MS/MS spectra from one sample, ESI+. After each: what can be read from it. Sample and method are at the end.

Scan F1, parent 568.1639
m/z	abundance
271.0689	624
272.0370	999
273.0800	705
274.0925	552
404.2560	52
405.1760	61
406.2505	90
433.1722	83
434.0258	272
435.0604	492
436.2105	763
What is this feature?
Tentative formulas, best first: C29H30NO9S+ (82% of fragment height). Retention time: 46.0 min. Collision energy 35.

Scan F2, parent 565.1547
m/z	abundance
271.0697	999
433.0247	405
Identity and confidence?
The ion is C26H29O14+. This scan alone may not settle the call. Some main peaks are unassigned, so the spectrum may be mixed. Retention time: 46.3 min. Collision energy 35.

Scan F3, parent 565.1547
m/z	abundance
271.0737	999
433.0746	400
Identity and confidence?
The ion is C26H29O14+. This scan alone may not settle the call. Retention time: 46.3 min. Collision energy 35.

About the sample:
Listed for the study as a whole: Petroselinum crispum, blank sample
Mass spectrometer: LTQ-FT (Thermo Fisher Scientific)
Sample: treatment: greenhouse grown, 34S labeled; tissue: shoot; organism: Petroselinum crispum
Title: LC-MS analysis of parsley
